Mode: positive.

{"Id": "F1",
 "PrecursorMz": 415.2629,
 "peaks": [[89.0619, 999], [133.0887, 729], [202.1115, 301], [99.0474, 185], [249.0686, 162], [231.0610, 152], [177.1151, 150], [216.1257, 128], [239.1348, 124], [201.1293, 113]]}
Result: Best ion formula, uncertain: C24H35N2O4+. Another ion of the same compound would help confirm this. Some main peaks are unassigned, so the spectrum may be mixed. It comes off at 180 s.

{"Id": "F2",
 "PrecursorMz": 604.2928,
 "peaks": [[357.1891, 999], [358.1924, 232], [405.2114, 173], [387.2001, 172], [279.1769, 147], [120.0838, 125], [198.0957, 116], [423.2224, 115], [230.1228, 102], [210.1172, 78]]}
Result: Candidate ion formulas, none certain: C32H46NO8S+ (score 0.37, explains 100%). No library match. It comes off at 181 s.

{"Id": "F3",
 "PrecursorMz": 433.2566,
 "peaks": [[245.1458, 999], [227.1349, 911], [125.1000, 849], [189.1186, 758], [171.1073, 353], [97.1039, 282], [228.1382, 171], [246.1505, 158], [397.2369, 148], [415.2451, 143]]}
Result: Precursor loses H2O to 415.2451, 2 H2O to 397.2369. No confident formula. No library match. It comes off at 290 s.

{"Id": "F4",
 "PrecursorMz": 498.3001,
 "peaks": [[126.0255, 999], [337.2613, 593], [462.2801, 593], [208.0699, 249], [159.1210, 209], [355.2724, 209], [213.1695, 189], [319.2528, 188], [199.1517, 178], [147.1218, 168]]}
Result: Precursor loses 2 H2O to 462.2801. Candidate ion formulas, none certain: C25H44N3O5S+ (score 0.20, explains 92%). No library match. It comes off at 264 s.

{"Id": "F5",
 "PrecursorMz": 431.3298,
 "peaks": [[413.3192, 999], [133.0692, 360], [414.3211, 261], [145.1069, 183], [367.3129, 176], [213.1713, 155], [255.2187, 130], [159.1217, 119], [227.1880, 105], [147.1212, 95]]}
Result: Precursor loses H2O to 413.3192, CH2O2 + H2O to 367.3129. Candidate ion formulas, none certain: C23H47N2O3S+ (score 0.10, explains 76%). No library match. It comes off at 330 s.

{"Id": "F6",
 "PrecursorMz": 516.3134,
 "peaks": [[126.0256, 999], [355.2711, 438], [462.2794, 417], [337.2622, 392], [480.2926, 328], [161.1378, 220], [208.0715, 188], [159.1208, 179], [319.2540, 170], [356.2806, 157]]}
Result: Best ion formula, uncertain: C26H47NO7P+. This scan alone may not settle the call. (p = 0.68). It comes off at 256 s.
Annotated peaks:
  208.0715 C7H15NO4P+
  356.2806 C20H38NO4+ (C6H9O3P lost)
  462.2794 C26H41NO4P+ (3 H2O lost)
  480.2926 C26H43NO5P+ (2 H2O lost)
Candidates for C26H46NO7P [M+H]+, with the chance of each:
  N-(2-phosphonoethyl)cholamide, CC(CCC(=O)NCCP(=O)(O)O)C1CCC2C3C(O)CC4CC(O)CCC4(C)C3CC(O)C12C: 0.27
  CCP(=O)(O)ONC(=O)CCC(C)C1CCC2C3C(O)CC4CC(O)CCC4(C)C3CC(O)C12C: 0.09
  other: 0.64

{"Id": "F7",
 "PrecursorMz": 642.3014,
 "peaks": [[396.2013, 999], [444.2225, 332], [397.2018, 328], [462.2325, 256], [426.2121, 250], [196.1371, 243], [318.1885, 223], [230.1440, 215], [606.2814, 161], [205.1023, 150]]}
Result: Precursor loses 2 H2O to 606.2814. No confident formula. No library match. It comes off at 174 s.

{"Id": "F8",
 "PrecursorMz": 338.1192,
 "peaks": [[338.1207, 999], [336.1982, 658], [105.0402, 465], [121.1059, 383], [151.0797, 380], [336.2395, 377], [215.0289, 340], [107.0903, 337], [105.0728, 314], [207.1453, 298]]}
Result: Best ion formula, uncertain: C16H15F2N5Na+. It comes off at 316 s.

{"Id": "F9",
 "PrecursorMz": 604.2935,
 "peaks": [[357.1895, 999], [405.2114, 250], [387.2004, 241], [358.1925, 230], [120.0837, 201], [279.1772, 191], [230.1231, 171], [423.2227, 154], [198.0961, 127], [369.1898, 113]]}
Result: Candidate ion formulas, none certain: C32H46NO8S+ (score 0.16, explains 100%). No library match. It comes off at 183 s.

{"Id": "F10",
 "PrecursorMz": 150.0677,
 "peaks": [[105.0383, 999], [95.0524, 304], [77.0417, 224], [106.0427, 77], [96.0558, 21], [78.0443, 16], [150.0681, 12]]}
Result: Best ion formula, uncertain: C7H8N3O+. This scan alone may not settle the call. Some main peaks are unassigned, so the spectrum may be mixed. It comes off at 224 s.

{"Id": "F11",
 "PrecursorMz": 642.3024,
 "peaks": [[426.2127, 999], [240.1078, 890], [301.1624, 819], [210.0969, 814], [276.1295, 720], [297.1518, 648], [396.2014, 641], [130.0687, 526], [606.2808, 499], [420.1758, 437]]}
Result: Precursor loses 2 H2O to 606.2808. No confident formula. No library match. It comes off at 188 s.

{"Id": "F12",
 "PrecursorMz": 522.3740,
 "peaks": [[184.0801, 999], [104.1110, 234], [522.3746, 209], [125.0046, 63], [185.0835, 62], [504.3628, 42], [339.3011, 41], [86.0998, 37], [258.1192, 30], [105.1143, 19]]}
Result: Candidate ion formulas, none certain: C29H52N3O3S+ (score 0.21, explains 75%). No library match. It comes off at 401 s.

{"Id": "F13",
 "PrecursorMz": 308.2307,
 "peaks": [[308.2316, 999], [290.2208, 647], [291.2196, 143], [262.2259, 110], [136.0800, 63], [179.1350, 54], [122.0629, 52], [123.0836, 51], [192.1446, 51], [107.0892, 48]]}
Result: Precursor loses H2O to 290.2208, CH2O2 to 262.2259. Candidate ion formulas, none certain: C17H30N3O2+ (score 0.25, explains 27%). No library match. It comes off at 256 s.

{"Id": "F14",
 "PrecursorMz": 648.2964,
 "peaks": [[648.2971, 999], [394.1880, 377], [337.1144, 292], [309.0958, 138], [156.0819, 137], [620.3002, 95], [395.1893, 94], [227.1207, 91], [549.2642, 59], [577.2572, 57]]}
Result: Precursor loses CO to 620.3002. Candidate ion formulas, none certain: C28H46N3O14+ (score 0.15, explains 92%). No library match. It comes off at 253 s.

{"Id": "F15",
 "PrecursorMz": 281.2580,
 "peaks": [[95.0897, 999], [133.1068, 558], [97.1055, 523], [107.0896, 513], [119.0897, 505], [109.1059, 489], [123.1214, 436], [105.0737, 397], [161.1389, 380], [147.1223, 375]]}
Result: No confident formula. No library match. It comes off at 406 s.

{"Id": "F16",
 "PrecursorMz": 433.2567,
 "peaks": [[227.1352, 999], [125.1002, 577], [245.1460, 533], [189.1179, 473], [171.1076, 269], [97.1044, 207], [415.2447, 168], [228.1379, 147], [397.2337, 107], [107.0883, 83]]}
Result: Precursor loses H2O to 415.2447, 2 H2O to 397.2337. No confident formula. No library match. It comes off at 293 s.

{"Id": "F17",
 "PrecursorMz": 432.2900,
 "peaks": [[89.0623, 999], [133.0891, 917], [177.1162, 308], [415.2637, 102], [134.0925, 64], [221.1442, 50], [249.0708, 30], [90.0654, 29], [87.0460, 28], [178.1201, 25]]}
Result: Best ion formula, uncertain: C24H38N3O4+. This scan alone may not settle the call. (p = 0.71). It comes off at 180 s.
Annotated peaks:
  415.2637 C24H35N2O4+ (NH3 lost)

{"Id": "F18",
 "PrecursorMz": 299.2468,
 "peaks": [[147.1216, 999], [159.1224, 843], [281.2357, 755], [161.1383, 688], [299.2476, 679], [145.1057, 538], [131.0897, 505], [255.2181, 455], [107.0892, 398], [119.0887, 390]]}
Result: Precursor loses H2O to 281.2357. No confident formula. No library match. It comes off at 277 s.

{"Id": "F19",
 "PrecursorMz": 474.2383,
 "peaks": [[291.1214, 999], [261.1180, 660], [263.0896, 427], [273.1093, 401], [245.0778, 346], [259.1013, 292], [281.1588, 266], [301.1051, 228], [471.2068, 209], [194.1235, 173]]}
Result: No confident formula. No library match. It comes off at 288 s.

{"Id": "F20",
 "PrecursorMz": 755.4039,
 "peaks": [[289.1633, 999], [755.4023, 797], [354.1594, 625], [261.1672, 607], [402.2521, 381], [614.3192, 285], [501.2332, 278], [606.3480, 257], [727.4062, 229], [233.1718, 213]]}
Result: Precursor loses CO to 727.4062. No confident formula. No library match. It comes off at 311 s.

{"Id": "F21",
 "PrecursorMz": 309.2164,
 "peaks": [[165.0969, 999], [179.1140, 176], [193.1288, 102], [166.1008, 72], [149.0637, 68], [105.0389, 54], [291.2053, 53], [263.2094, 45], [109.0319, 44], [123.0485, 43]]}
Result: Candidate ion formulas, none certain: C12H29N4O5+ (score 0.19, explains 72%). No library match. It comes off at 387 s.

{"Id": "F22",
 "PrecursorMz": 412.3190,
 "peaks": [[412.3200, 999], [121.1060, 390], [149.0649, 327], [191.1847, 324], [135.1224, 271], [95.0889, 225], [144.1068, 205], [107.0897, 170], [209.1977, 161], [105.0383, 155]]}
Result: No confident formula. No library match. It comes off at 359 s.

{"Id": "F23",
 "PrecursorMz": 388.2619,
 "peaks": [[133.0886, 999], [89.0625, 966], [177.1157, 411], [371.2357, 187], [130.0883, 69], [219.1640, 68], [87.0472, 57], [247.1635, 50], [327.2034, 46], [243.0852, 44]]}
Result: Precursor loses NH3 to 371.2357. Low-mass fragments fit 130.0883 C6H12NO2+. No confident formula. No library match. It comes off at 168 s.

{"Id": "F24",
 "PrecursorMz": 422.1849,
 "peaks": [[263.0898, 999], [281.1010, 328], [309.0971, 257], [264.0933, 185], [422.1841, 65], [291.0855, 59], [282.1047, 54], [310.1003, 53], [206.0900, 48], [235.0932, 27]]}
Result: No confident formula. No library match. It comes off at 325 s.

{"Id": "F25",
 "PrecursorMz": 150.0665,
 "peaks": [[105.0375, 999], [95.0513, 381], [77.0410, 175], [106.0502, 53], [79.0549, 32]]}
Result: Likely formula C7H7N3O ([M+H]+, ion C7H8N3O+). Some main peaks are unassigned, so the spectrum may be mixed. It comes off at 170 s.

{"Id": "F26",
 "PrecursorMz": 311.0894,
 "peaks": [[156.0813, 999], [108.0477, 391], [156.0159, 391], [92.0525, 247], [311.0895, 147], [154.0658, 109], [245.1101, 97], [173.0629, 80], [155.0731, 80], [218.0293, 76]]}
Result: Candidate ion formulas, none certain: C14H19N2O2S2+ (score 0.29, explains 93%). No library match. It comes off at 233 s.

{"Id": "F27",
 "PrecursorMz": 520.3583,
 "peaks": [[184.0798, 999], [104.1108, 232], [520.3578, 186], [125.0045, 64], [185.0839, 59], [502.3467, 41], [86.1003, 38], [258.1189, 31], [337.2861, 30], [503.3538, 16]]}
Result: Candidate ion formulas, none certain: C29H50N3O3S+ (score 0.11, explains 74%). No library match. It comes off at 378 s.

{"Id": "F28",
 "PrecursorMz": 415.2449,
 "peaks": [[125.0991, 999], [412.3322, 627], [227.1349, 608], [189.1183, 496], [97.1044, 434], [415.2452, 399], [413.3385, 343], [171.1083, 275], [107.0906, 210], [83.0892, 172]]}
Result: Best ion formula, uncertain: C23H36NaO5+. Another ion of the same compound would help confirm this. Some main peaks are unassigned, so the spectrum may be mixed. It comes off at 291 s.

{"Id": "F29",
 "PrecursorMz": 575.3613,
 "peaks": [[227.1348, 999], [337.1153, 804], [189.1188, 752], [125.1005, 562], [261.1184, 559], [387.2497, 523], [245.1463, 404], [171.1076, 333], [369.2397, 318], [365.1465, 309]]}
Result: No confident formula. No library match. It comes off at 344 s.

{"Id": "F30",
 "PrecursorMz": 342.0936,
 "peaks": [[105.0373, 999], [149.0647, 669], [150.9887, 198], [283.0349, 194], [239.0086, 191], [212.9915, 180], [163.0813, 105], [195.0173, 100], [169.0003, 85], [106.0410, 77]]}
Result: Candidate ion formulas, none certain: C14H20N3O3S2+ (score 0.10, explains 92%). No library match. It comes off at 362 s.

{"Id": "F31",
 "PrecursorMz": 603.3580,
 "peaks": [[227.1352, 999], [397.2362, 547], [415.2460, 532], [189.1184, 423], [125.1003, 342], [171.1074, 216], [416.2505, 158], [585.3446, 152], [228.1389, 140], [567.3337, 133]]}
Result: Precursor loses H2O to 585.3446, 2 H2O to 567.3337. No confident formula. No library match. It comes off at 349 s.

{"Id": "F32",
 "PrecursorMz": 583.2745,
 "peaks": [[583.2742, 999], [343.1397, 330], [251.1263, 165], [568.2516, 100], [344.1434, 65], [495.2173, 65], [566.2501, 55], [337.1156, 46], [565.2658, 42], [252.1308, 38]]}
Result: Precursor loses NH3 to 566.2501, H2O to 565.2658. Candidate ion formulas, none certain: C30H39N4O8+ (score 0.17, explains 90%); C28H40N4NaO8+ (score 0.13, explains 94%). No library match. It comes off at 330 s.

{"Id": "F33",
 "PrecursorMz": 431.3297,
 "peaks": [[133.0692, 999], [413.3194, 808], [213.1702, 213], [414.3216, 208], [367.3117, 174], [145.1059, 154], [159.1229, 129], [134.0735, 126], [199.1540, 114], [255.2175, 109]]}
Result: Precursor loses H2O to 413.3194, CH2O2 + H2O to 367.3117. Candidate ion formulas, none certain: C23H47N2O3S+ (score 0.15, explains 86%). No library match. It comes off at 332 s.

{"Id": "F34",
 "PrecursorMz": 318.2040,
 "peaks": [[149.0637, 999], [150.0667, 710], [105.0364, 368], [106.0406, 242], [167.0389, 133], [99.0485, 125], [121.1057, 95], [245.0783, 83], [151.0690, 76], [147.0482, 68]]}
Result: Ion formula C19H28NO3+; adduct and structure open. Some main peaks are unassigned, so the spectrum may be mixed. It comes off at 210 s.

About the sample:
Organism or sample type: Homo sapiens
MS platform: maXis
Preparation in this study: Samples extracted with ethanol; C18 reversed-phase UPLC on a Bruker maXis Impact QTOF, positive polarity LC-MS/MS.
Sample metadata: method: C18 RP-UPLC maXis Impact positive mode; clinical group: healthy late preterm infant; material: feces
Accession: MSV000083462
